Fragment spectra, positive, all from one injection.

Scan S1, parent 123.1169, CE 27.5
strong (>30%): 95.050 81.071 [C6H9+]
medium (5-30%): 80.050 67.055 [C5H7+] 123.117 [precursor] 79.055 [C6H7+] 95.086 [C7H11+] 96.045 112.040 53.039 [C4H5+] 83.061 97.076 56.050 81.045
Which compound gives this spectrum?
Ion formula probably C9H15+. The call may need more than this one scan.

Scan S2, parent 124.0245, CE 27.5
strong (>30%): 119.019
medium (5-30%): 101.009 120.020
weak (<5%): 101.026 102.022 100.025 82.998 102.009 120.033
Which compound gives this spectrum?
Likely magnesium adduct ion: MgC4H6NO2+.

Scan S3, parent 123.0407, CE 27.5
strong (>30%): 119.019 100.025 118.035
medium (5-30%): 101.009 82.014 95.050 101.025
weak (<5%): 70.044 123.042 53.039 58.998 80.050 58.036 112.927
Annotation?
Likely magnesium adduct ion: MgC4H7N2O+.

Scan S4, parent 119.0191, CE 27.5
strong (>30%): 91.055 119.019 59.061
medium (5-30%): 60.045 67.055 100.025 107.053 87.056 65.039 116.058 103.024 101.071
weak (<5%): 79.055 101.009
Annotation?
Unassigned.

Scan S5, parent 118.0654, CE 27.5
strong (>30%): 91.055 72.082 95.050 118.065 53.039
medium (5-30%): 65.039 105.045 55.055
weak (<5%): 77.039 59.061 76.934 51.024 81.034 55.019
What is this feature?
Neutral losses: HCN to 91.055. By mass alone: 91.055 C7H7+.

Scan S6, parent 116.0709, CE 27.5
strong (>30%): 70.066 [C4H8N+ pyrrolinium (proline/pyrrolidine immonium)]
medium (5-30%): 116.071 [precursor] 59.061
weak (<5%): 74.938 71.069 75.056 56.050 92.949 98.060 60.045
Which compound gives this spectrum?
[M+H]+ of C5H9NO2, probably Proline, O=C(O)C1CCCN1. Class: Carboxylic acids and derivatives.
Structure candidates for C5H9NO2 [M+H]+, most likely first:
  0.77 Proline, O=C(O)C1CCCN1
  0.23 something else

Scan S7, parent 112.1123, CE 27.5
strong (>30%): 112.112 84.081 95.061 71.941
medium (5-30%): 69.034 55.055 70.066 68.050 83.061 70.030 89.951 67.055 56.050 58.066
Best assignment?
Ion formula probably C7H14N+. The call may need more than this one scan.

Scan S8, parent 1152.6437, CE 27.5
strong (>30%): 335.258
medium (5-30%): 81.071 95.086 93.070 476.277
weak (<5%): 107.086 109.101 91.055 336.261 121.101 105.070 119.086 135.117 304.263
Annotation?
By mass alone: 95.086 C7H11+, 93.070 C7H9+.

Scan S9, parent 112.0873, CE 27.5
strong (>30%): 95.061 [C5H7N2+]
medium (5-30%): 84.081 112.087 [precursor] 83.061 [C4H7N2+] 68.050 [C4H6N+]
weak (<5%): 55.055 [C4H7+] 70.066 96.064 71.941 56.050 69.034 58.066 70.943
Best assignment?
[M+H]+ of C5H9N3, probably Histamine, NCCc1c[nH]cn1.
Structure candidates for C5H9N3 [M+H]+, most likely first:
  0.79 Histamine, NCCc1c[nH]cn1
  0.21 something else

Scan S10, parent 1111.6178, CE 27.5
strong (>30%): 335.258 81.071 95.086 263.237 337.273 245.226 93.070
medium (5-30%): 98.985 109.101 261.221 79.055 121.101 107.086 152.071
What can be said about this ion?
By mass alone: 152.071 C8H10NO2+, 121.101 C9H13+, 109.101 C8H13+, 107.086 C8H11+, 95.086 C7H11+, 93.070 C7H9+.

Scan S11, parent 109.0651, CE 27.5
strong (>30%): 81.034 [C5H5O+] 109.065 [precursor] 53.039 [C4H5+] 81.071 [C6H9+]
medium (5-30%): 79.055 [C6H7+] 94.042 [C6H6O+•] 91.055 [C7H7+] 83.061 93.045 67.055 [C5H7+] 107.049 65.039 [C5H5+] 55.019 [C3H3O+] 56.050
Which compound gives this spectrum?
Ion C7H9O+, likely [M+H]+ of C7H8O; structure open.

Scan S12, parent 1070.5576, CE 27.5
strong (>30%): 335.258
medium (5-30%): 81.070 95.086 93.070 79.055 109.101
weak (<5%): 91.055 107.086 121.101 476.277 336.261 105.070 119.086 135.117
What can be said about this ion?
By mass alone: 109.101 C8H13+, 95.086 C7H11+, 93.070 C7H9+.

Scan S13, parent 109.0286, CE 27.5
strong (>30%): 81.034 [C5H5O+] 67.055 53.039 [C4H5+] 109.029 [precursor]
medium (5-30%): 81.071 79.055 68.050 82.066 55.055 65.039 [C5H5+]
weak (<5%): 94.042 69.071 91.055 69.046
What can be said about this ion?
Tentatively 5-Hydroxymethyl-2-furancarboxaldehyde, O=Cc1ccc(CO)o1 (C6H6O3, [M+H-H2O]+).
Structure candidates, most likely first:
  0.53 5-Hydroxymethyl-2-furancarboxaldehyde, O=Cc1ccc(CO)o1 as [M+H-H2O]+
  0.04 1,4-benzoquinone, O=C1C=CC(=O)C=C1 as [M+H]+
  0.43 something else

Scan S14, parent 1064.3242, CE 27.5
strong (>30%): 207.065 [C11H11O4+] 175.039 [C10H7O3+] 177.055 [C10H9O3+]
medium (5-30%): 119.049 [C8H7O+] 147.044 [C9H7O2+] 145.028 [C9H5O2+] 91.055 [C7H7+] 369.118 [C17H21O9+] 531.171 351.107 [C17H19O8+] 372.107 [C19H18NO7+] 117.034 [C8H5O+]
weak (<5%): 89.039 85.029
Which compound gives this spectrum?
Ion C48H58NO26+, likely [M+NH4]+ of C48H54O26; structure open.

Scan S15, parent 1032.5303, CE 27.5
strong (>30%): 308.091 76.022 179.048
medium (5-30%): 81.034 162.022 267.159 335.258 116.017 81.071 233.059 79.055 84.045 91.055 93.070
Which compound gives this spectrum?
By mass alone: 93.070 C7H9+, 91.055 C7H7+, 84.045 C4H6NO+.

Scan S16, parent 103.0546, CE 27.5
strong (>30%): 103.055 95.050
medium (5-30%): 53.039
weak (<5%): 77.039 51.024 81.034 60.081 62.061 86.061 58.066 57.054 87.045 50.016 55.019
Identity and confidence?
Ion formula probably C8H7+. The call may need more than this one scan.

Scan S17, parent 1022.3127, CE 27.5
strong (>30%): 177.055 [C10H9O3+] 147.044 [C9H7O2+] 145.028 [C9H5O2+]
medium (5-30%): 163.039 [C9H7O3+] 339.107 [C16H19O8+] 117.034 [C8H5O+] 342.097 [C18H16NO6+] 119.049 [C8H7O+] 501.160 [C22H29O13+] 85.029 [C4H5O2+]
weak (<5%): 127.039 [C6H7O3+] 149.060 [C9H9O2+] 89.039 [C7H5+] 321.097 [C16H17O7+]
What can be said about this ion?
Ion formula probably C46H56NO25+.

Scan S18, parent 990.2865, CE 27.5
strong (>30%): 163.039 [C9H7O3+] 147.044 [C9H7O2+]
medium (5-30%): 135.044 [C8H7O2+] 145.028 [C9H5O2+] 325.092 [C15H17O8+] 119.049 [C8H7O+]
weak (<5%): 117.034 [C8H5O+] 89.039 [C7H5+] 342.097 [C18H16NO6+] 487.145 307.081 69.034 91.055 85.029
Which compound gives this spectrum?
Ion formula probably C45H52NO24+.

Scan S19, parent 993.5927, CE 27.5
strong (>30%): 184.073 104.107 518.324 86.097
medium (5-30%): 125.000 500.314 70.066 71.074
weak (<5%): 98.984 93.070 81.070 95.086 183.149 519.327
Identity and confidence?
By mass alone: 104.107 C5H14NO+, 86.097 C5H12N+.

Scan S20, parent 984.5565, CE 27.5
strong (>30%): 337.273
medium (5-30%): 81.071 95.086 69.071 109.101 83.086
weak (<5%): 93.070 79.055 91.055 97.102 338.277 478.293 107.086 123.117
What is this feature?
By mass alone: 109.101 C8H13+, 95.086 C7H11+.

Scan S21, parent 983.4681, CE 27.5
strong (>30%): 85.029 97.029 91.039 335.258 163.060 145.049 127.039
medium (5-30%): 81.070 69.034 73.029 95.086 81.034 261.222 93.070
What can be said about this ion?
By mass alone: 163.060 C6H11O5+, 145.049 C6H9O4+, 127.039 C6H7O3+, 97.029 C5H5O2+, 95.086 C7H11+, 93.070 C7H9+, 91.039 C3H7O3+, 85.029 C4H5O2+, 81.070 C6H9+, 81.034 C5H5O+.

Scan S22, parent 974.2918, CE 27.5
strong (>30%): 147.044 [C9H7O2+]
medium (5-30%): 119.049 [C8H7O+] 309.097 [C15H17O7+] 91.055 [C7H7+]
weak (<5%): 342.097 [C18H16NO6+] 165.055 291.086 69.034 85.029 471.150 148.047
Which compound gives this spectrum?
Ion formula probably C45H52NO23+.

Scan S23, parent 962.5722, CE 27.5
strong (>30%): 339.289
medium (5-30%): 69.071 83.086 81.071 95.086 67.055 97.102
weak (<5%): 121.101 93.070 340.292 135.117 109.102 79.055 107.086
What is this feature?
By mass alone: 97.102 C7H13+, 95.086 C7H11+.

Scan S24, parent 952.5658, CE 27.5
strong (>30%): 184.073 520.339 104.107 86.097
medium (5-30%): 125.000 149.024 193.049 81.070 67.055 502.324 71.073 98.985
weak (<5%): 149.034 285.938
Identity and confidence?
By mass alone: 104.107 C5H14NO+, 86.097 C5H12N+, 81.070 C6H9+.

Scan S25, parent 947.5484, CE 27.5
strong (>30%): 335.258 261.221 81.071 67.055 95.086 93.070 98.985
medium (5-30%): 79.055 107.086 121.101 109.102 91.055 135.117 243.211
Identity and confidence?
By mass alone: 135.117 C10H15+, 121.101 C9H13+, 109.102 C8H13+, 107.086 C8H11+, 95.086 C7H11+, 93.070 C7H9+, 91.055 C7H7+.

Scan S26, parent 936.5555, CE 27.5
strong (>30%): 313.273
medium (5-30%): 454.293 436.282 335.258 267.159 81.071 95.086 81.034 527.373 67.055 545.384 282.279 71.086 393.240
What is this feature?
By mass alone: 95.086 C7H11+.

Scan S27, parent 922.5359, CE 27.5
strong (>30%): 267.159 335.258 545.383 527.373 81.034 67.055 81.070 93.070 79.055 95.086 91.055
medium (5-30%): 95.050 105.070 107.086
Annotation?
By mass alone: 107.086 C8H11+, 105.070 C8H9+, 95.086 C7H11+, 95.050 C6H7O+, 93.070 C7H9+, 91.055 C7H7+, 81.070 C6H9+.

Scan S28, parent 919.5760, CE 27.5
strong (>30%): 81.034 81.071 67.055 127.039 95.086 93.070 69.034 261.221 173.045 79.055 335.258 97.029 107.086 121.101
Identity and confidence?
By mass alone: 173.045 C7H9O5+, 127.039 C6H7O3+, 121.101 C9H13+, 107.086 C8H11+, 97.029 C5H5O2+, 95.086 C7H11+, 93.070 C7H9+.

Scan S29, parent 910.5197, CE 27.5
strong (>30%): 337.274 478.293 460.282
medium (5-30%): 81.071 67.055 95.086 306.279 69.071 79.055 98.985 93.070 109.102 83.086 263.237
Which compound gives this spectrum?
By mass alone: 109.102 C8H13+, 95.086 C7H11+, 93.070 C7H9+.

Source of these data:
Study organism: Portulaca oleracea
Mass spectrometer: Q Exactive
Data set: Reference metabolome of Portulaca oleracea, several tissues, redundant spectra removed
